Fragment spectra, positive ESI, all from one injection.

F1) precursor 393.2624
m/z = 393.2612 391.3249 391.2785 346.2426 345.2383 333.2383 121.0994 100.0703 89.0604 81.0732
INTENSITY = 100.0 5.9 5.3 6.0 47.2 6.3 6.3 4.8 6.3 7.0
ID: Ion formula probably C21H38NaO5+. (p = 0.54). Retention 385 s.
Peak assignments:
  m/z 393.2612 C21H38NaO5+ (precursor)
  m/z 345.2383 C20H34NaO3+ loss of CH4O2
  m/z 333.2383 C19H34NaO3+ loss of C2H4O2

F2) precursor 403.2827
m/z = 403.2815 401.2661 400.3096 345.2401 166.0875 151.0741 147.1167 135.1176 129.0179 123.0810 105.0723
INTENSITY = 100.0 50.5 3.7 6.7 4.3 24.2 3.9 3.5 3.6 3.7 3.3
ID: Ion formula probably C23H40NaO4+. This scan alone may not settle the call. Retention 388 s.

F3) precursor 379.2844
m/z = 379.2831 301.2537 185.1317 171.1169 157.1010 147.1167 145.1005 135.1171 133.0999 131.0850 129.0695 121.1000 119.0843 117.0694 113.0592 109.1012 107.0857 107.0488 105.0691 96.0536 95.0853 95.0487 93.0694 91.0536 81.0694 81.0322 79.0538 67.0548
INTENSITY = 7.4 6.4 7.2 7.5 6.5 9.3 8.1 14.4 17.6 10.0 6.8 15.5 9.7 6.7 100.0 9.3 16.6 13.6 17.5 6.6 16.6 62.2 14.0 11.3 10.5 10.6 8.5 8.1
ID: Likely formula C23H38O4 ([M+H]+, ion C23H39O4+). (p = 0.71). Retention 393 s.
Candidates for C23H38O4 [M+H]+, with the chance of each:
  0.49 Persenone A, CCCCCC=CCC=CCCCCCC=CC(=O)CC(O)COC(C)=O
  0.51 none of these
Peak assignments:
  m/z 379.2831 C23H39O4+ (precursor)
  m/z 185.1317 C14H17+ loss of C9H22O4
  m/z 171.1169 C13H15+
  m/z 157.1010 C12H13+
  m/z 147.1167 C11H15+
  m/z 145.1005 C11H13+
  m/z 135.1171 C10H15+
  m/z 133.0999 C10H13+
  m/z 131.0850 C10H11+
  m/z 129.0695 C10H9+
  m/z 121.1000 C9H13+
  m/z 119.0843 C9H11+
  m/z 117.0694 C9H9+
  m/z 113.0592 C6H9O2+
  m/z 109.1012 C8H13+
  m/z 107.0857 C8H11+
  m/z 107.0488 C7H7O+
  m/z 105.0691 C8H9+
  m/z 95.0853 C7H11+
  m/z 95.0487 C6H7O+
  m/z 93.0694 C7H9+
  m/z 91.0536 C7H7+
  m/z 81.0694 C6H9+
  m/z 81.0322 C5H5O+
  m/z 79.0538 C6H7+
  m/z 67.0548 C5H7+

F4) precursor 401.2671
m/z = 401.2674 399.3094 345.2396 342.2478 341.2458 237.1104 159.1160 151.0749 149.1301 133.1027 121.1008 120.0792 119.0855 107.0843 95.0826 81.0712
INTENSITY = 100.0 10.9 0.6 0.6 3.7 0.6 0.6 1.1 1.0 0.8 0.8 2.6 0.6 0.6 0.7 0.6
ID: Mass differences fit C2H4O2 to 341.2458. Fragments with one fitting formula: 159.1160 C12H15+, 121.1008 C9H13+, 119.0855 C9H11+. No formula scored well. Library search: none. Retention 390 s.

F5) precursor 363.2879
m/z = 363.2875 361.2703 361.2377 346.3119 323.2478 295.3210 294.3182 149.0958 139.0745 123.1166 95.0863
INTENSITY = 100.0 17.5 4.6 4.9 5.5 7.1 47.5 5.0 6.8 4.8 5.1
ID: Composition C21H40NaO3+; not identified further. This ion alone may not settle the call. Retention 369 s.

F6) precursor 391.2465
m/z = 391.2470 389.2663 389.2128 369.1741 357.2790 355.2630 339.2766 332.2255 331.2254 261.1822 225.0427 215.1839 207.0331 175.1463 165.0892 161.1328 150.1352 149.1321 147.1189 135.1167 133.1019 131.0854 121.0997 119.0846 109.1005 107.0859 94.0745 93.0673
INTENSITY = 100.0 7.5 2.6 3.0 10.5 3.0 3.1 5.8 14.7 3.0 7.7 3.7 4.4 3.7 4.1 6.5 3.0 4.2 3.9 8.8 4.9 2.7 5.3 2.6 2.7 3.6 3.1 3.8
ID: Mass differences fit C2H4O2 to 331.2254. Fragments with one fitting formula: 161.1328 C12H17+, 149.1321 C11H17+, 135.1167 C10H15+, 131.0854 C10H11+, 119.0846 C9H11+, 109.1005 C8H13+, 107.0859 C8H11+. No formula scored well. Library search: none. Retention 354 s.

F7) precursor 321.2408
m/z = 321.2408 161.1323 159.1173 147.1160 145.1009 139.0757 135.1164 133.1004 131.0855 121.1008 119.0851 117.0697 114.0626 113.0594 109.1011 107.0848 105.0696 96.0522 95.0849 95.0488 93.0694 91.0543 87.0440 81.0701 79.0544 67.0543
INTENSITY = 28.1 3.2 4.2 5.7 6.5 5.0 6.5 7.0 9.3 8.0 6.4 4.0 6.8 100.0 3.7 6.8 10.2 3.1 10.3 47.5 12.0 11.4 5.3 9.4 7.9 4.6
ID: Composition C18H34NaO3+; not identified further. This ion alone may not settle the call. (p = 0.97). Retention 367 s.
Peak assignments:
  m/z 321.2408 C18H34NaO3+ (precursor)
  m/z 159.1173 C12H15+ loss of C6H19NaO3
  m/z 147.1160 C11H15+ loss of C7H19NaO3
  m/z 145.1009 C11H13+ loss of C7H21NaO3
  m/z 139.0757 C8H11O2+ loss of C10H23NaO
  m/z 135.1164 C10H15+ loss of C8H19NaO3
  m/z 133.1004 C10H13+ loss of C8H21NaO3
  m/z 131.0855 C10H11+ loss of C8H23NaO3
  m/z 121.1008 C9H13+
  m/z 119.0851 C9H11+
  m/z 117.0697 C9H9+
  m/z 113.0594 C6H9O2+
  m/z 107.0848 C8H11+
  m/z 105.0696 C8H9+
  m/z 95.0849 C7H11+
  m/z 95.0488 C6H7O+
  m/z 93.0694 C7H9+
  m/z 91.0543 C7H7+
  m/z 87.0440 C4H7O2+
  m/z 81.0701 C6H9+
  m/z 79.0544 C6H7+
  m/z 67.0543 C5H7+

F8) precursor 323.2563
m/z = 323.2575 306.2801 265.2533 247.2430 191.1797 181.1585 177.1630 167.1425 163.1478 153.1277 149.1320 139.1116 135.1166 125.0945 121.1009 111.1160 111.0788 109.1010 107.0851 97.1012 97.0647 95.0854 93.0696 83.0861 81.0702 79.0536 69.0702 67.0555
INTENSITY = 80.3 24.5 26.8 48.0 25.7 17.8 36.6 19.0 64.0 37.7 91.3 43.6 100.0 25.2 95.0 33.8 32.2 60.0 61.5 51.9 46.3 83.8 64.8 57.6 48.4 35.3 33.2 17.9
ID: Fragments with one fitting formula: 163.1478 C12H19+, 153.1277 C10H17O+, 149.1320 C11H17+, 139.1116 C9H15O+, 135.1166 C10H15+, 121.1009 C9H13+, 111.1160 C8H15+, 109.1010 C8H13+, 107.0851 C8H11+, 97.1012 C7H13+, 95.0854 C7H11+, 93.0696 C7H9+, 83.0861 C6H11+, 81.0702 C6H9+, 79.0536 C6H7+, 69.0702 C5H9+. No formula scored well. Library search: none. Retention 359 s.

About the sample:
Source: Homo sapiens
Mass spectrometer: maXis
Preparation in this study: Fecal reference materials analysed by LC-QTOF (maXis) in positive polarity; blanks and pooled QC mix injected between sample batches.
Material: homogenized human fecal material
Method: positive polarity, maXis Q-TOF
Title: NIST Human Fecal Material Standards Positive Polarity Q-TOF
